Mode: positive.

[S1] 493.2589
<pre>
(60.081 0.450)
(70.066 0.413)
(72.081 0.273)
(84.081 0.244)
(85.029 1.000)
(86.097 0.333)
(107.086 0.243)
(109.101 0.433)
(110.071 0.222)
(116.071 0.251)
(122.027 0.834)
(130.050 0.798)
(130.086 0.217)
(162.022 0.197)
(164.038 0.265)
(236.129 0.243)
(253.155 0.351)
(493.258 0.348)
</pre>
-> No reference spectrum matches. Formula: undetermined. By mass alone: 130.086 C6H12NO2+, 130.050 C5H8NO3+, 116.071 C5H10NO2+, 110.071 C5H8N3+, 109.101 C8H13+, 107.086 C8H11+, 86.097 C5H12N+, 85.029 C4H5O2+, 84.081 C5H10N+, 72.081 C4H10N+, 70.066 C4H8N+, 60.081 C3H10N+. Retention time: 151 s.

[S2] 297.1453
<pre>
(71.050 0.095) <C4H7O+>
(81.070 0.153) <C6H9+>
(95.086 0.210) <C7H11+>
(100.076 0.094) <C5H10NO+>
(109.101 0.163) <C8H13+>
(134.097 1.000) <C9H12N+>
(135.100 0.100)
(151.148 0.133) <C11H19+>
(192.102 0.973) <C11H14NO2+>
(193.105 0.093)
(197.129 0.229) <C10H17N2O2+>
(209.129 0.110) <C11H17N2O2+ loss of C3H4O3>
(239.139 0.482) <C12H19N2O3+ loss of C2H2O2>
(251.139 0.108) <C13H19N2O3+ loss of CH2O2>
(255.134 0.094) <C12H19N2O4+ loss of C2H2O>
(279.124 0.145)
(279.157 0.281)
(297.146 0.115) <C14H21N2O5+ (precursor)>
</pre>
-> Likely formula C14H20N2O5 ([M+H]+, ion C14H21N2O5+). A better scan would help confirm this. Confidence 0.76. Retention time: 152 s.

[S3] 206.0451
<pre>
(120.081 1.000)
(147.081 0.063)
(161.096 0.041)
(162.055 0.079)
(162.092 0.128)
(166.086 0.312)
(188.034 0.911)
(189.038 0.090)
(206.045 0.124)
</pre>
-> Likely formula C10H7NO4 ([M+H]+, ion C10H8NO4+). Some main peaks are unassigned, so the spectrum may be mixed. Retention time: 152 s.

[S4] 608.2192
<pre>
(70.066 0.099)
(86.097 0.075)
(97.029 0.059) <C5H5O2+>
(116.071 0.192)
(120.081 0.164)
(145.029 0.127) <C9H5O2+>
(177.055 1.000) <C10H9O3+>
(178.058 0.113)
(221.129 0.044)
(249.124 0.055)
(263.139 0.144)
(265.155 0.205)
(283.166 0.046)
(293.150 0.097)
(309.097 0.308) <C15H17O7+>
(310.100 0.050)
</pre>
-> [M+NH4]+ of C25H34O16; a weak lead is COc1cc(C=CC(=O)OCC2OC(OC3C(O)COC(OC4COC(O)C(O)C4O)C3O)C(O)C2O)ccc1O or something close to it. Confidence 0.52. Retention time: 153 s.

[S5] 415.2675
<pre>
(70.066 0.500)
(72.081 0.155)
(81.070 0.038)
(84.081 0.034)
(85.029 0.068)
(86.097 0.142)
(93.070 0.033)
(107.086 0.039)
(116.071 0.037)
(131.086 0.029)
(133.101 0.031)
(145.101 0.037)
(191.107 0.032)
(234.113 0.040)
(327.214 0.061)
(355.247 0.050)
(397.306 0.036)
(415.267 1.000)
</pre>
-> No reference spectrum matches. Formula: undetermined. Neutral losses: C2H4O2 to 355.247. By mass alone: 145.101 C11H13+, 133.101 C10H13+, 131.086 C10H11+, 116.071 C5H10NO2+, 107.086 C8H11+, 93.070 C7H9+, 86.097 C5H12N+, 85.029 C4H5O2+, 84.081 C5H10N+, 81.070 C6H9+, 72.081 C4H10N+, 70.066 C4H8N+. Retention time: 156 s.

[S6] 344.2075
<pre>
(72.081 0.433) <C4H10N+>
(81.070 0.396) <C6H9+>
(84.081 0.288) <C5H10N+>
(85.029 0.413) <C4H5O2+>
(86.097 1.000) <C5H12N+>
(95.086 0.203) <C7H11+>
(99.081 0.332) <C6H11O+>
(105.034 0.316) <C7H5O+>
(119.086 0.459) <C9H11+>
(125.096 0.394) <C8H13O+>
(132.102 0.251) <C6H14NO2+>
(133.101 0.202) <C10H13+>
(137.096 0.446) <C9H13O+>
(163.076 0.378) <C10H11O2+>
(185.165 0.649)
(213.160 0.276)
(291.196 0.225)
(344.207 0.506) <C17H30NO6+ (precursor)>
</pre>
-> A weak lead: CAR 10:2;O2, C17H29NO6, [M+H]+. A better scan would help confirm this. Confidence 0.66. Retention time: 157 s.

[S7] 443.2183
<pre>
(70.066 0.180) <C4H8N+>
(72.081 0.213) <C4H10N+>
(84.081 0.085) <C5H10N+>
(86.097 0.205) <C5H12N+>
(95.086 0.131) <C7H11+>
(107.049 0.102) <C7H7O+>
(116.071 0.087) <C5H10NO2+>
(123.081 0.105) <C8H11O+>
(126.022 0.157)
(137.060 0.283) <C8H9O2+>
(145.029 0.209) <C9H5O2+>
(149.060 0.106) <C9H9O2+>
(177.055 1.000) <C10H9O3+>
(206.118 0.574) <C12H16NO2+>
(207.121 0.100)
(248.066 0.103)
(250.144 0.104) <C14H20NO3+>
(267.171 0.236) <C14H23N2O3+>
</pre>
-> Ion formula probably C24H31N2O6+. Confidence 0.86. Retention time: 158 s.

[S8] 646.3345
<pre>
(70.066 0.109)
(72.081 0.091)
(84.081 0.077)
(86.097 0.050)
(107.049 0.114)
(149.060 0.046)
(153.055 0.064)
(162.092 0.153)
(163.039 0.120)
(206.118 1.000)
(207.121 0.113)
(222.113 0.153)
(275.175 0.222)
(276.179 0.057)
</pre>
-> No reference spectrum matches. Tentative formulas, best first: C33H48N3O10+ 0.23. By mass alone: 153.055 C8H9O3+, 107.049 C7H7O+, 84.081 C5H10N+, 72.081 C4H10N+, 70.066 C4H8N+. Retention time: 159 s.

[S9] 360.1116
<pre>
(56.050 0.051) <C3H6N+>
(81.070 0.049) <C6H9+>
(84.045 0.173) <C4H6NO+>
(86.097 0.111) <C5H12N+>
(93.070 0.047) <C7H9+>
(105.034 0.177) <C7H5O+>
(130.050 1.000) <C5H8NO3+>
(131.054 0.057)
(132.102 0.058) <C6H14NO2+>
(133.065 0.046) <C9H9O+>
(133.101 0.049) <C10H13+>
(147.117 0.054) <C11H15+>
(151.076 0.067) <C9H11O2+>
(162.055 0.051) <C9H8NO2+>
(163.076 0.457) <C10H11O2+>
(164.079 0.049)
(179.071 0.107) <C10H11O3+>
(213.058 0.054) <C10H13O3S+>
</pre>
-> Likely formula C15H21NO7S ([M+H]+, ion C15H22NO7S+). Class: Carboxylic acids and derivatives. Confidence 0.77. Retention time: 160 s.

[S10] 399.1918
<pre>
(70.066 1.000) <C4H8N+>
(71.069 0.043)
(120.081 0.061) <C8H10N+>
(122.071 0.175)
(207.113 0.067) <C11H15N2O2+>
(234.113 0.070) <C13H16NO3+>
(281.092 0.060) <C16H13N2O3+>
(355.093 0.124)
</pre>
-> Ion formula probably C22H27N2O5+. Confidence 0.61. Retention time: 166 s.

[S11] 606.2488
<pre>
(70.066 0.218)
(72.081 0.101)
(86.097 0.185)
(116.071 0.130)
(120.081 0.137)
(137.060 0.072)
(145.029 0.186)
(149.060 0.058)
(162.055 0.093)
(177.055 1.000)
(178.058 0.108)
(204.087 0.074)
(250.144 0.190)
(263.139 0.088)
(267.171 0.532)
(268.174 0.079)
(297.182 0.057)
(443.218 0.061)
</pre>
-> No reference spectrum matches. Formula: undetermined. By mass alone: 137.060 C8H9O2+, 120.081 C8H10N+, 116.071 C5H10NO2+, 86.097 C5H12N+, 72.081 C4H10N+, 70.066 C4H8N+. Retention time: 166 s.

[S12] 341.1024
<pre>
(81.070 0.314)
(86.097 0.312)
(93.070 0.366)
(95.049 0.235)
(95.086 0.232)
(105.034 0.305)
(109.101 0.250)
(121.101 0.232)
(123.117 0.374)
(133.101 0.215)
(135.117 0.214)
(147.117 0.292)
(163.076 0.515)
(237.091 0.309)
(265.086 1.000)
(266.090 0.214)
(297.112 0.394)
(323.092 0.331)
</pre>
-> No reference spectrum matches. Formula: undetermined. Neutral losses: H2O to 323.092, CO2 to 297.112. By mass alone: 135.117 C10H15+, 133.101 C10H13+, 123.117 C9H15+, 109.101 C8H13+, 95.086 C7H11+, 95.049 C6H7O+, 93.070 C7H9+, 86.097 C5H12N+, 81.070 C6H9+. Retention time: 166 s.

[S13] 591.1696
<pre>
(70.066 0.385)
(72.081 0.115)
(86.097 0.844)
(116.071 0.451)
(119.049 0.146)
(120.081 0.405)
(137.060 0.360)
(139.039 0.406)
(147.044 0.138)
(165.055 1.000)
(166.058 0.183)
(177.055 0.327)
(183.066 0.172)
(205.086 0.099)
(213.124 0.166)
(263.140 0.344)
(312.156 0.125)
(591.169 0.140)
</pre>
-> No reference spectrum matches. Formula: undetermined. By mass alone: 139.039 C7H7O3+, 137.060 C8H9O2+, 120.081 C8H10N+, 116.071 C5H10NO2+, 86.097 C5H12N+, 72.081 C4H10N+, 70.066 C4H8N+. Retention time: 170 s.

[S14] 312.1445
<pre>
(81.070 0.074) <C6H9+>
(93.070 0.064) <C7H9+>
(95.086 0.071) <C7H11+>
(107.086 0.060) <C8H11+>
(124.076 1.000) <C7H10NO+>
(125.079 0.086)
(135.117 0.068) <C10H15+>
(136.076 0.080) <C8H10NO+>
(138.092 0.201) <C8H12NO+>
(154.086 0.187) <C8H12NO2+>
(166.086 0.296) <C9H12NO2+>
(168.102 0.732) <C9H14NO2+>
(214.048 0.276) <C9H10O6+•>
(234.113 0.157) <C13H16NO3+ loss of C2H6O3>
(248.128 0.066) <C14H18NO3+ loss of CH2O2 + H2O>
(276.123 0.124) <C15H18NO4+ loss of 2 H2O>
(294.134 0.175) <C15H20NO5+ loss of H2O>
(312.145 0.220) <C15H22NO6+ (precursor)>
</pre>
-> Likely formula C15H21NO6 ([M+H]+, ion C15H22NO6+). A better scan would help confirm this. Confidence 0.76. Retention time: 171 s.

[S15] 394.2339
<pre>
(72.081 0.266) <C4H10N+>
(81.070 0.095) <C6H9+>
(86.097 0.245) <C5H12N+>
(93.070 0.071) <C7H9+>
(95.086 0.068) <C7H11+>
(101.071 0.145) <C4H9N2O+>
(107.086 0.067) <C8H11+>
(120.081 0.352) <C8H10N+>
(121.084 0.071)
(142.123 0.064) <C8H16NO+>
(180.102 0.414) <C10H14NO2+>
(187.144 1.000) <C9H19N2O2+>
(188.148 0.100)
(202.108 0.066) <C9H16NO4+>
(215.139 0.162) <C10H19N2O3+>
(234.169 0.065)
(359.270 0.114)
(377.281 0.317)
</pre>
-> Likely formula C20H31N3O5 ([M+H]+, ion C20H32N3O5+). Confidence 0.77. Retention time: 177 s.
Possible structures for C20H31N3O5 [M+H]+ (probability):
6% COC(=O)C(Cc1ccccc1)NC(=O)C(CC(C)C)NC(=O)C(N)C(C)O (in silico)
5% CCC(C)C(NC(=O)C(N)C(C)O)C(=O)NC(Cc1ccccc1)C(=O)OC (in silico)
89% not listed

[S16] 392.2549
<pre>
(81.070 0.151) <C6H9+>
(86.097 0.755) <C5H12N+>
(95.086 0.127) <C7H11+>
(120.081 0.877) <C8H10N+>
(149.024 0.411) <C8H5O3+>
(149.060 0.276) <C9H9O2+>
(151.039 0.139) <C8H7O3+>
(161.060 0.145) <C10H9O2+>
(180.102 0.156) <C10H14NO2+>
(187.144 0.339) <C9H19N2O2+>
(195.065 0.208) <C10H11O4+>
(202.108 0.219) <C9H16NO4+>
(203.070 0.260) <C12H11O3+>
(233.165 0.652) <C14H21N2O+>
(261.160 0.127) <C15H21N2O2+>
(297.076 0.379)
(357.098 1.000)
(358.101 0.219)
</pre>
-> Likely formula C21H33N3O4 ([M+H]+, ion C21H34N3O4+). A better scan would help confirm this. Confidence 0.92. Retention time: 177 s.
Possible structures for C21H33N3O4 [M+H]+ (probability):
5% Leu-Phe-Leu, CC(C)CC(N)C(=O)NC(Cc1ccccc1)C(=O)NC(CC(C)C)C(=O)O
3% Phe-Ile-Leu, CCC(C)C(NC(=O)C(N)Cc1ccccc1)C(=O)NC(CC(C)C)C(=O)O
3% Leu-Phe-Ile, CCC(C)C(NC(=O)C(Cc1ccccc1)NC(=O)C(N)CC(C)C)C(=O)O
3% Phe-Ile-Ile, CCC(C)C(NC(=O)C(NC(=O)C(N)Cc1ccccc1)C(C)CC)C(=O)O
3% Phe-Leu-Ile, CCC(C)C(NC(=O)C(CC(C)C)NC(=O)C(N)Cc1ccccc1)C(=O)O
83% not listed

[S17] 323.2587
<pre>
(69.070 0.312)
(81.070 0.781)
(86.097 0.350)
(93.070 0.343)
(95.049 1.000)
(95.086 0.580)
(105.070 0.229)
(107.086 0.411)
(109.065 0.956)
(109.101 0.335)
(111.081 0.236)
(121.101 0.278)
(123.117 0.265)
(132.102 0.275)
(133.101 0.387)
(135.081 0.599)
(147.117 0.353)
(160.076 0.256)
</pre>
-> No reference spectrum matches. Formula: undetermined. By mass alone: 147.117 C11H15+, 135.081 C9H11O+, 133.101 C10H13+, 123.117 C9H15+, 111.081 C7H11O+, 109.101 C8H13+, 109.065 C7H9O+, 107.086 C8H11+, 105.070 C8H9+, 95.086 C7H11+, 95.049 C6H7O+, 93.070 C7H9+, 86.097 C5H12N+, 81.070 C6H9+, 69.070 C5H9+. Retention time: 182 s.

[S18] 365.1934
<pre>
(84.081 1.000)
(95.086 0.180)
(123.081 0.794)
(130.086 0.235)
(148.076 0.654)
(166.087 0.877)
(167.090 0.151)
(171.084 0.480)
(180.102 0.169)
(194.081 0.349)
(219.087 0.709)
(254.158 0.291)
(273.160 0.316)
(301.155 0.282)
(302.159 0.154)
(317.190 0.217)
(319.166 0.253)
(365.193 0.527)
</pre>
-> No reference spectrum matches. Tentative formulas, best first: C16H33N2O3S2+ 0.43. Neutral losses: CH4S to 317.190. By mass alone: 166.087 C9H12NO2+, 130.086 C6H12NO2+, 123.081 C8H11O+, 95.086 C7H11+, 84.081 C5H10N+. Retention time: 183 s.

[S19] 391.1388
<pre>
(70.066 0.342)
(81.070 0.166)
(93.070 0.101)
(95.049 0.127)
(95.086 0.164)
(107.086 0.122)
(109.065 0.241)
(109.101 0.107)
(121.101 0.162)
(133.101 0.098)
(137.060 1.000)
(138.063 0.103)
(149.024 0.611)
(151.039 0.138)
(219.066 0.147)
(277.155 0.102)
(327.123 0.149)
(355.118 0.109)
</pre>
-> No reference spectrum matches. Formula: undetermined. Neutral losses: 2 H2O to 355.118, CH2O2 + H2O to 327.123. By mass alone: 137.060 C8H9O2+, 133.101 C10H13+, 109.101 C8H13+, 109.065 C7H9O+, 107.086 C8H11+, 95.086 C7H11+, 95.049 C6H7O+, 93.070 C7H9+, 81.070 C6H9+, 70.066 C4H8N+. Retention time: 184 s.

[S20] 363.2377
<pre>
(81.070 0.452) <C6H9+>
(93.070 0.320) <C7H9+>
(95.086 0.247) <C7H11+>
(107.086 0.298) <C8H11+>
(121.101 0.477)
(125.096 0.325) <C8H13O+>
(135.117 0.448) <C10H15+>
(148.076 0.792)
(166.087 1.000)
(194.081 0.528)
(195.138 0.310) <C12H19O2+>
(219.175 0.332) <C15H23O+>
(273.161 0.398)
(273.185 0.526) <C18H25O2+ loss of H10O5>
(291.196 0.765) <C18H27O3+ loss of H8O4>
(301.155 0.446)
(309.206 0.379) <C18H29O4+ loss of 3 H2O>
(319.166 0.360)
</pre>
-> Likely formula C18H34O7 ([M+H]+, ion C18H35O7+). Confidence 0.92. Retention time: 187 s.

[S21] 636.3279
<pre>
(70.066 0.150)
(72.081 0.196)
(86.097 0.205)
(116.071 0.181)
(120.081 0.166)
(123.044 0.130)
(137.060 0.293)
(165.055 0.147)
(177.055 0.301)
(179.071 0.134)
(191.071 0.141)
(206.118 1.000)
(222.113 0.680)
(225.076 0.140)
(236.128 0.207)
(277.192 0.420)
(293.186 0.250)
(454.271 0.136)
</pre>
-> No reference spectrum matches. Formula: undetermined. By mass alone: 137.060 C8H9O2+, 123.044 C7H7O2+, 120.081 C8H10N+, 116.071 C5H10NO2+, 86.097 C5H12N+, 72.081 C4H10N+, 70.066 C4H8N+. Retention time: 191 s.

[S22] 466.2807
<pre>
(60.081 0.214) <C3H10N+>
(81.070 0.148) <C6H9+>
(85.029 1.000) <C4H5O2+>
(93.070 0.114) <C7H9+>
(97.101 0.151) <C7H13+>
(98.984 0.104)
(107.086 0.086) <C8H11+>
(109.101 0.123) <C8H13+>
(121.101 0.099)
(135.081 0.097) <C9H11O+>
(151.076 0.849) <C9H11O2+>
(163.076 0.224) <C10H11O2+>
(177.091 0.121) <C11H13O2+>
(180.102 0.529) <C10H14NO2+>
(189.091 0.208) <C12H13O2+>
(191.107 0.200) <C12H15O2+>
(207.029 0.172) <C10H7O5+>
(466.281 0.345) <C25H40NO7+ (precursor)>
</pre>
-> Ion formula probably C25H40NO7+. Confidence 0.77. Retention time: 194 s.

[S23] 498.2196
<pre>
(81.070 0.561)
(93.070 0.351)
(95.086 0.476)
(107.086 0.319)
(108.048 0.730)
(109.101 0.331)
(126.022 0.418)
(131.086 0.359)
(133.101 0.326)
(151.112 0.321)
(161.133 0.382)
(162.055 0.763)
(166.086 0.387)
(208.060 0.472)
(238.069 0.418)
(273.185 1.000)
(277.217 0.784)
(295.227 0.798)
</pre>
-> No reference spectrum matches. Tentative formulas, best first: C21H40NO8S2+ 0.82. If C21H40NO8S2+: fragments: 295.227 C18H31O3+, 277.217 C18H29O2+, 273.185 C18H25O2+, 238.069 C15H12NS+, 208.060 C10H10NO4+, 166.086 C9H12NO2+, 162.055 C9H8NO2+, 161.133 C12H17+, 151.112 C10H15O+, 133.101 C10H13+, 131.086 C10H11+, 109.101 C8H13+, 107.086 C8H11+, 95.086 C7H11+, 93.070 C7H9+, 81.070 C6H9+. Retention time: 201 s.

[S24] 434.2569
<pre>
(67.055 0.339) <C5H7+>
(69.070 0.310) <C5H9+>
(81.070 1.000) <C6H9+>
(93.070 0.465) <C7H9+>
(95.086 0.521) <C7H11+>
(99.081 0.737) <C6H11O+>
(107.086 0.458) <C8H11+>
(109.101 0.476) <C8H13+>
(121.101 0.383)
(122.027 0.832) <C3H8NO2S+>
(124.039 0.342) <C6H6NO2+>
(125.096 0.294) <C8H13O+>
(133.102 0.298) <C10H13+>
(255.211 0.291) <C19H27+>
(271.206 0.309) <C19H27O+>
(277.217 0.393) <C18H29O2+>
(398.237 0.369) <C21H36NO4S+ loss of 2 H2O>
(417.336 0.434)
</pre>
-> Ion formula probably C21H40NO6S+. Confidence 0.69. Retention time: 206 s.

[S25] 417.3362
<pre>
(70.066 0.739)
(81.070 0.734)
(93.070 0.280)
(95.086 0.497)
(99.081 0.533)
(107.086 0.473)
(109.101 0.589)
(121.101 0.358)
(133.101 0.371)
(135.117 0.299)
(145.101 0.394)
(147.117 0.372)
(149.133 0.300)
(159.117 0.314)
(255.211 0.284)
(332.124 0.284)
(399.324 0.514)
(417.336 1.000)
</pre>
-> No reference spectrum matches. Formula: undetermined. By mass alone: 159.117 C12H15+, 149.133 C11H17+, 147.117 C11H15+, 145.101 C11H13+, 135.117 C10H15+, 133.101 C10H13+, 109.101 C8H13+, 107.086 C8H11+, 99.081 C6H11O+, 95.086 C7H11+, 93.070 C7H9+, 81.070 C6H9+, 70.066 C4H8N+. Retention time: 207 s.

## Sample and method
Source: Mus musculus
Instrument: Q Exactive
Preparation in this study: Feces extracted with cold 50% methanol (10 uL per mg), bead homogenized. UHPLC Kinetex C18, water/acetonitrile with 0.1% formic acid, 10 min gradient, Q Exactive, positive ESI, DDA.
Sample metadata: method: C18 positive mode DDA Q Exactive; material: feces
Title: Maternal Infant Mouse Antibiotics
Keywords: antibiotics, milk
